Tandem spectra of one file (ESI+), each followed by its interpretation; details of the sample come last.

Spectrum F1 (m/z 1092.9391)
1092.9320 <91> precursor
1074.9276 <100> C66H124NO9+ loss of H2O
648.6228 <15>
630.6149 <14> C42H80NO2+
264.2675 <3>
Call: Ion C66H126NO10+, likely [M+H]+ of C66H125NO10; structure open. Class: Sphingolipids. RT = 10.1 min.
Ranked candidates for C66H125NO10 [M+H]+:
  CCCCCCC=CCCCCCCCCCC(=O)OC1C(OCC(NC(=O)C(O)CCCCCCCCCCCCCCCCCCCCCC)C(O)C=CCCCCCCCCCCCCC)OC(CO)C(O)C1O 15%
  not listed 85%

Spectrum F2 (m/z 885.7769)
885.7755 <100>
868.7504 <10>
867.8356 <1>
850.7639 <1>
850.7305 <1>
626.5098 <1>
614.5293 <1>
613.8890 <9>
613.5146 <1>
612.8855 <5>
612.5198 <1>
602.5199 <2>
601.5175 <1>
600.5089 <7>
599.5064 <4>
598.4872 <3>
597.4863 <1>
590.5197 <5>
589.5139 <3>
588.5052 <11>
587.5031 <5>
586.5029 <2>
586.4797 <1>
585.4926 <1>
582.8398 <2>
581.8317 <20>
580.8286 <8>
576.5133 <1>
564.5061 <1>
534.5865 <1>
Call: Tentative composition C56H102NO6+. What was isolated is the M+1 isotope of that ion. RT = 10.2 min

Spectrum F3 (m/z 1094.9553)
1094.9575 <45> precursor
1077.9470 <3>
1076.9451 <100> C66H126NO9+ loss of H2O
795.6942 <3>
668.6576 <4>
648.6240 <13> C42H82NO3+
630.6152 <13> C42H80NO2+
Call: Tentatively CCCCCCCCCCCCCC=CC(O)C(COC1OC(CO)C(O)C(O)C1OC(=O)CCCCCCCCCCCCC)NC(=O)C(O)CCCCCCCCCCCCCCCCCCCCCCCCCC or a related isomer (C66H127NO10, [M+H]+). Class: Sphingolipids. RT = 10.2 min

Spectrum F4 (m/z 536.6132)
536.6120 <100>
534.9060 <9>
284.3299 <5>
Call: Ion C37H78N+, likely [M]+ of C37H78N; structure open. RT = 10.3 min

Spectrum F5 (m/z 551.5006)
551.5029 <100> precursor
285.3350 <1>
284.3318 <1>
239.2377 <3> C16H31O+
221.2372 <1>
137.1316 <1> C10H17+
123.1146 <1>
109.1017 <1> C8H13+
71.0866 <1> C5H11+
Call: Tentative composition C35H67O4+. This scan alone may not settle the call. RT = 10.4 min

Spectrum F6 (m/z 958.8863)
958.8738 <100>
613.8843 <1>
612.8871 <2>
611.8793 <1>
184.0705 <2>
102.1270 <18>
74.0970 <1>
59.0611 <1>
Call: The ion is C61H116NO6+. Class: Glycerolipids. This scan alone may not settle the call. RT = 10.4 min

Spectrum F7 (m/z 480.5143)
480.5154 <64> precursor
356.3892 <100> C23H50NO+
340.3953 <6> C23H50N+
339.2889 <22>
338.3803 <5>
123.1155 <4> C9H15+
Call: Tentative composition C32H66NO+. RT = 10.4 min

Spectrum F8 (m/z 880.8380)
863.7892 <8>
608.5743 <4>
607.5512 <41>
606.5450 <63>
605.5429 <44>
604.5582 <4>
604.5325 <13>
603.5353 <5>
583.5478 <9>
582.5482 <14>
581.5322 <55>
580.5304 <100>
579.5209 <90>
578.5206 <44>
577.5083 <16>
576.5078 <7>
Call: No formula scored well. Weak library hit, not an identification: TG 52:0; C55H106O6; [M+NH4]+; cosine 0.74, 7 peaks. RT = 10.6 min

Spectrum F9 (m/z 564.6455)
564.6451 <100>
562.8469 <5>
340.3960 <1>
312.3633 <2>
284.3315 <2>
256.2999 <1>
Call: Tentative composition C39H82N+. RT = 10.7 min

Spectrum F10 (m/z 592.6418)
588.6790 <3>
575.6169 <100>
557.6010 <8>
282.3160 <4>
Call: The ion is C40H82NO+. This scan alone may not settle the call. RT = 10.7 min

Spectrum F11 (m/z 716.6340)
716.6409 <47> precursor
699.6136 <9>
575.5094 <5>
565.6356 <4>
564.6498 <6>
378.2797 <11> C26H36NO+
369.3526 <100> C27H45+
339.2915 <27> C24H37N+•
189.1655 <3>
Call: Tentative composition C49H82NO2+. Class: Steroids and steroid derivatives. This scan alone may not settle the call. RT = 10.7 min

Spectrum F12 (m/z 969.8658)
969.8624 <100> precursor
933.9315 <1>
911.7808 <2> C57H103N2O6+ loss of C4H10
909.7902 <7> C59H105O6+ loss of C2H8N2
909.7397 <1>
887.7545 <1>
884.7854 <30> C60H102NO3+ loss of CH11NO3
883.7987 <1> C60H103N2O2+ loss of CH10O4
882.7668 <1>
578.6572 <1>
565.6529 <2>
564.6409 <1> C39H82N+
59.0627 <3>
Call: Tentative composition C61H113N2O6+. This ion alone may not settle the call. RT = 10.7 min

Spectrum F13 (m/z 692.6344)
692.6345 <30> precursor
674.7269 <3>
577.5224 <29> C40H67NO+•
414.2720 <19>
413.2682 <11>
413.2534 <3>
369.3504 <100> C27H45+
302.1469 <6>
301.1403 <7>
Call: Tentative composition C47H82NO2+. Class: Steroids and steroid derivatives. RT = 10.8 min

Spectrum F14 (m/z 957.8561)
940.8434 <35>
922.8343 <4>
872.7855 <5> C59H102NO3+ loss of CH11NO3
660.6027 <36>
659.5986 <17> C43H79O4+
658.5845 <100>
657.5851 <38> C43H77O4+
632.5728 <33>
631.5670 <19> C41H75O4+
630.5551 <67>
629.5510 <31> C41H73O4+
604.5413 <13>
603.5312 <11>
602.5225 <29>
601.5220 <17> C39H69O4+
Call: Tentative composition C60H113N2O6+. This ion alone may not settle the call. RT = 10.8 min

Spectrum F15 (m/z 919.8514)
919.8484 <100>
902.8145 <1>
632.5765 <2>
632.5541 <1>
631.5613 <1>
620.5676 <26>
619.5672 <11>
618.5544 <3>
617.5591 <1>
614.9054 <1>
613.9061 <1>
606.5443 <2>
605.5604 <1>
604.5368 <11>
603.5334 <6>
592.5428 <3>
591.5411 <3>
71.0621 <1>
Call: The ion is C58H112NO6+. What was isolated is the M+1 isotope of that ion. RT = 10.8 min

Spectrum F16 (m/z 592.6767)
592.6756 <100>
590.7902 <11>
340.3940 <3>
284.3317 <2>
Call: Tentative composition C41H86N+. RT = 11.0 min

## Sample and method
Source: Mus musculus
Study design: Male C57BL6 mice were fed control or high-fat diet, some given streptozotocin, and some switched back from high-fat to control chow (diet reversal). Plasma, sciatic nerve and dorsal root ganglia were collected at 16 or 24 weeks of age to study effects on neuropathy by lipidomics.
Sample metadata: strain: C57BL/6; treatment: high-fat diet plus streptozotocin; material: dorsal root ganglia; time: 24 weeks of age
Title: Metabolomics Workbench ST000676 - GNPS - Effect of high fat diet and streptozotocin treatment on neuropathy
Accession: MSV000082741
